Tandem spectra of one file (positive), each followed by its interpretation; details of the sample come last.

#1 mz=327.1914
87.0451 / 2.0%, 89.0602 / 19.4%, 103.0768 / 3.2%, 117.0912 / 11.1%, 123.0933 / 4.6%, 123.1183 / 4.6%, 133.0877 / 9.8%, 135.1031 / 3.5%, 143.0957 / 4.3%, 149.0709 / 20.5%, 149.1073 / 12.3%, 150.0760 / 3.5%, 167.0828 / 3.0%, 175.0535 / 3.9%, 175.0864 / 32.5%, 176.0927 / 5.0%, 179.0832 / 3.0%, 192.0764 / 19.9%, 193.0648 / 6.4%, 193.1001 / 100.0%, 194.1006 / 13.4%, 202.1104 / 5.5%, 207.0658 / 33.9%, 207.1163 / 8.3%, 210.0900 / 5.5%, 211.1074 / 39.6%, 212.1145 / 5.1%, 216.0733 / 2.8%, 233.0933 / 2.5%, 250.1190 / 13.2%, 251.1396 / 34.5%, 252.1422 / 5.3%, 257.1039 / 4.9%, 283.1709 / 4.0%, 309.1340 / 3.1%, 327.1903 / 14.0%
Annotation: Ion formula probably C14H32O6P+. This spectrum alone may not be enough to confirm it. Retention 2.7 min.

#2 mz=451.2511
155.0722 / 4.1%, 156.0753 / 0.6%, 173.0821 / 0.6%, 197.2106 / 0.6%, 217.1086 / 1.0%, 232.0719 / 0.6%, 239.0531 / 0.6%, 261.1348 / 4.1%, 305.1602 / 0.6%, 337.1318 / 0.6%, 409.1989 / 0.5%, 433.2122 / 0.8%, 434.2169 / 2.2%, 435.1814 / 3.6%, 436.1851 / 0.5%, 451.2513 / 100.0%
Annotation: The ion is C19H40NaO10+. This ion alone may not settle the call. Retention 2.6 min.

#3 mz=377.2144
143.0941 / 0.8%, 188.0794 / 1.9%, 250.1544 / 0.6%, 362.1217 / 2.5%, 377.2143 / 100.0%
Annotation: The ion is C16H34NaO8+. This ion alone may not settle the call. Retention 2.6 min.

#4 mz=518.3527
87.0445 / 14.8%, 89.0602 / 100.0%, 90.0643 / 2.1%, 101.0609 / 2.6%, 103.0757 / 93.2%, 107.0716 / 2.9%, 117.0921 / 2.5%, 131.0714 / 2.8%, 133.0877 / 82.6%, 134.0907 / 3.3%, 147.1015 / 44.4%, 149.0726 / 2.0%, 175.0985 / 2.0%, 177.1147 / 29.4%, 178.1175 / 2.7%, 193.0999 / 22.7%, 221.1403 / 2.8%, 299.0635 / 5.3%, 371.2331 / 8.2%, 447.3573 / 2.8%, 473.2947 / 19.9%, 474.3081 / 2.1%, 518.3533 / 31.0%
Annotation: Precursor loses C2H7N to 473.2947. By mass alone: 103.0757 C5H11O2+, 89.0602 C4H9O2+, 87.0445 C4H7O2+. Retention 2.7 min.

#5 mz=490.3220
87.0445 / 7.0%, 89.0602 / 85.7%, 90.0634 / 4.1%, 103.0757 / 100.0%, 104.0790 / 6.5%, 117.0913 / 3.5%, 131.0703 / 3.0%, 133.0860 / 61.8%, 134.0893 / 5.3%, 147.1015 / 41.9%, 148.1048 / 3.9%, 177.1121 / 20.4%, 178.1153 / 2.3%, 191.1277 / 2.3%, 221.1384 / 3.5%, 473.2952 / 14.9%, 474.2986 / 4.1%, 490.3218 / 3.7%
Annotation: Likely COCCOCCOCCOCCOCCOCCOCCOCCOCCOCCO (C21H44O11, [M+NH4]+). Class: Organooxygen compounds. Estimated probability 0.75. Retention 2.6 min.
Possible structures for C21H44O11 [M+NH4]+ (probability): COCCOCCOCCOCCOCCOCCOCCOCCOCCOCCO (0.75); none of these (0.25)
Annotated peaks: 87.0445: C4H7O2+; 89.0602: C4H9O2+; 103.0757: C5H11O2+ from *CCOCCOC; 147.1015: C7H15O3+ from *CCOCCOCCOC; 177.1121: C8H17O4+; 473.2952: C21H45O11+ (NH3 lost); 490.3218: C21H48NO11+ (precursor)

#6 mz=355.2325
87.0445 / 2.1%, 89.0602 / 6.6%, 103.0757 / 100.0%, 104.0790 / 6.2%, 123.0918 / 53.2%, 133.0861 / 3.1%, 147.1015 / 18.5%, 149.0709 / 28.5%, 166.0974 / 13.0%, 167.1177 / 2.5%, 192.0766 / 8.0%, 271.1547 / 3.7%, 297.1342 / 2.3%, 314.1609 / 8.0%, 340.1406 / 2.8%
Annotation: [M+H]+ of C16H34O8; best candidate, uncertain: COCCOCCOCCOCCOCCOCCOCCOC. Estimated probability 0.67. Retention 2.6 min.
Possible structures for C16H34O8 [M+H]+ (probability): COCCOCCOCCOCCOCCOCCOCCOC (0.67); none of these (0.33)
Annotated peaks: 89.0602: C4H9O2+; 103.0757: C5H11O2+; 147.1015: C7H15O3+

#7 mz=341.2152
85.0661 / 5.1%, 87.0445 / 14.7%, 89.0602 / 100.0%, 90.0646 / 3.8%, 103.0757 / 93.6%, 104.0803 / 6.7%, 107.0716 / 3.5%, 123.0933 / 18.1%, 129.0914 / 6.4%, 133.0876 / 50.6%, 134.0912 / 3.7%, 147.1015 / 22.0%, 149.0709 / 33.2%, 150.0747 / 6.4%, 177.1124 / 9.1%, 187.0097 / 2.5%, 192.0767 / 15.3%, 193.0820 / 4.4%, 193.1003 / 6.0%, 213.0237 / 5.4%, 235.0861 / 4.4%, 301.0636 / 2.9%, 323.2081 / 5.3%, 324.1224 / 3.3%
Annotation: Likely formula C15H32O8 ([M+H]+, ion C15H33O8+). Class: Organooxygen compounds. Estimated probability 0.81. Retention 2.7 min.
Possible structures for C15H32O8 [M+H]+ (probability): CC(O)COCCOCCOCCOCCOCCOCCO (0.08); OCCCOCCOCCOCCOCCOCCOCCO (0.05); COCCOCCOCCOCCOCCOCCOCCO (0.04); none of these (0.83)
Annotated peaks: 87.0445: C4H7O2+; 89.0602: C4H9O2+; 103.0757: C5H11O2+; 129.0914: C7H13O2+; 147.1015: C7H15O3+; 177.1124: C8H17O4+; 323.2081: C15H31O7+ (H2O lost)

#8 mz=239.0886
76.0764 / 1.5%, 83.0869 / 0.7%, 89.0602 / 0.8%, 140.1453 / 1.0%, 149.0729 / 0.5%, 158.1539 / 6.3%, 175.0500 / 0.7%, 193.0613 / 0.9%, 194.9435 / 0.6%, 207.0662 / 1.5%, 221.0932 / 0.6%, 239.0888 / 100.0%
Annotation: The ion is C10H16NaO5+. This ion alone may not settle the call. Retention 2.7 min.

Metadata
Species: Homo sapiens
Instrument: Q Exactive
Study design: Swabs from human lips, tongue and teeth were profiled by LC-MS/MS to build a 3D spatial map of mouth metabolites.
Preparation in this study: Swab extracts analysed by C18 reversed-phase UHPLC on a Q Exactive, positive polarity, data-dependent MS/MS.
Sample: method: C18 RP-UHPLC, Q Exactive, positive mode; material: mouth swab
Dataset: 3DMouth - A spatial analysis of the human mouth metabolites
Keywords: Human, Swab, Mouth, Teeth
Repository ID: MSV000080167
